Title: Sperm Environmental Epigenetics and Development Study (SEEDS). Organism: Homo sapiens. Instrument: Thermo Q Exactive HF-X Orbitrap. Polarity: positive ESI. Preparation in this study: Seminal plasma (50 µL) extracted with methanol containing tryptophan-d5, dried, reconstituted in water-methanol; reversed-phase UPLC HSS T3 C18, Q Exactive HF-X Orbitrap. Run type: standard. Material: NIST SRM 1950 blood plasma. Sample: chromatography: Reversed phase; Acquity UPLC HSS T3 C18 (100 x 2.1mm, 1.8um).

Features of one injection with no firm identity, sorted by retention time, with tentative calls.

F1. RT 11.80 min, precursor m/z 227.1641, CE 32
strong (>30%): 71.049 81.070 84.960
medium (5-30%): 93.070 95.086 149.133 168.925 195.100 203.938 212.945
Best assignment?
C13H23O3+; most likely C13H22O3 as [M+H]+. No structure assigned. The spectrum may be mixed.
Annotated peaks: 71.049 C4H7O+; 81.070 C6H9+; 93.070 C7H9+; 95.086 C7H11+; 149.133 C11H17+ loss of C2H6O3

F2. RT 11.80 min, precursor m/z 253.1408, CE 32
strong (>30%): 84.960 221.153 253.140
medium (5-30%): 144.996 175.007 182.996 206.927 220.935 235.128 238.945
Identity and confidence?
Ion formula probably C12H22NaO4+. Another ion of the same compound would help confirm this. The spectrum may be mixed.

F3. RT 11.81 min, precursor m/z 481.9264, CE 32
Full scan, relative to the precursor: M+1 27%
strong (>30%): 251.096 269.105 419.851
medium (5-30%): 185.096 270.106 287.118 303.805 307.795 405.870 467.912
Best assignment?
Likely inorganic or metal-containing ion. A better scan would help confirm this.

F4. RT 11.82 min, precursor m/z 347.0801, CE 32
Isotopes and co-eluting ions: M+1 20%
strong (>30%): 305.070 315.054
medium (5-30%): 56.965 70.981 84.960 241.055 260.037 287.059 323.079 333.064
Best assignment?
Mass differences fit CH4O to 315.054, C2H2O to 305.070.

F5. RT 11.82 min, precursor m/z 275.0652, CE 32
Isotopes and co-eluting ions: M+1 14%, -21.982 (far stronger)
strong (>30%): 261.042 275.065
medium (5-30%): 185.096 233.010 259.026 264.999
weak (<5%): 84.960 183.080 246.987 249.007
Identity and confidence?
Probably not a sample metabolite as such: calcium adduct ion, CaC13H17NOS+.

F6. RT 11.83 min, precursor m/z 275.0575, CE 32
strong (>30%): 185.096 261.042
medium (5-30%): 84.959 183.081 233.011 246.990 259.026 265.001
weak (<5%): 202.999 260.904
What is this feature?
Probably not a sample metabolite as such: calcium adduct ion, CaC11H13N3O3+. The spectrum may be mixed.

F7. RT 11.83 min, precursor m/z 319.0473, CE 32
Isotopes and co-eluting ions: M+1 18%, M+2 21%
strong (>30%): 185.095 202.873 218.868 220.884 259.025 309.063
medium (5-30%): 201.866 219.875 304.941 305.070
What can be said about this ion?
Likely inorganic or metal-containing ion.

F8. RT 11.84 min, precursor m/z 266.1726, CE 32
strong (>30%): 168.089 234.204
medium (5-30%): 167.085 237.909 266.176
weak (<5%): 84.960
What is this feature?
Ion formula C13H25NNaO3+; adduct and structure open. Another ion of the same compound would help confirm this. Some main peaks are unassigned, so the spectrum may be mixed. The spectrum may be mixed.

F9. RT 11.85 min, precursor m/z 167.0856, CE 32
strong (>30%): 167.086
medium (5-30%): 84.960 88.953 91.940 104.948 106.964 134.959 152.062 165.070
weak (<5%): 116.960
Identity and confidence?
Likely inorganic or metal-containing ion. The spectrum may be mixed.

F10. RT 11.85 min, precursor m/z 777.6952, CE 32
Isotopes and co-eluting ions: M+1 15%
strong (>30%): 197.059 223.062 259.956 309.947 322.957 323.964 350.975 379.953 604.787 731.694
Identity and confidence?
Ion formula C47H94NaO6+; adduct and structure open. Some main peaks are unassigned, so the spectrum may be mixed.

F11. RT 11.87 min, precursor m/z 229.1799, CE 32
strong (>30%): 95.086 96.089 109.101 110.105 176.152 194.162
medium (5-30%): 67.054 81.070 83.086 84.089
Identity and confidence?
C13H25O3+; most likely C13H24O3 as [M+H]+. No structure assigned. Some main peaks are unassigned, so the spectrum may be mixed. The spectrum may be mixed.

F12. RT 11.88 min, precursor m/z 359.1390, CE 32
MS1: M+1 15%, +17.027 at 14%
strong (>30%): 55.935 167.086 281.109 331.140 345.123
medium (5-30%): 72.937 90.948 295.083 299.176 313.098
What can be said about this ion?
Probably not a sample metabolite as such: iron adduct ion, FeC15H29NO5+.

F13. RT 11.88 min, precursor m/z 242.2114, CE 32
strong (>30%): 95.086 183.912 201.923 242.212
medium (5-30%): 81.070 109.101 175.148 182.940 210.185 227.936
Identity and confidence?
Fragments with one fitting formula: 109.101 C8H13+, 95.086 C7H11+, 81.070 C6H9+. The spectrum may be mixed.

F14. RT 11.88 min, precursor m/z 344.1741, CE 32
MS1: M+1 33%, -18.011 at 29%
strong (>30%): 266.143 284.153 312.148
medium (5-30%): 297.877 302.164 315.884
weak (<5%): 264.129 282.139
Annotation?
Mass differences fit CH4O to 312.148, C2H4O2 to 284.153.

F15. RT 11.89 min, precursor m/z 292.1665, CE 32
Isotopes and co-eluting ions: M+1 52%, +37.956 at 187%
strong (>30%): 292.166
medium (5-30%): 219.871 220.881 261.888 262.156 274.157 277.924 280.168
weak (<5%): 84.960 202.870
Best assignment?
Mass differences fit H2O to 274.157, CH2O to 262.156.
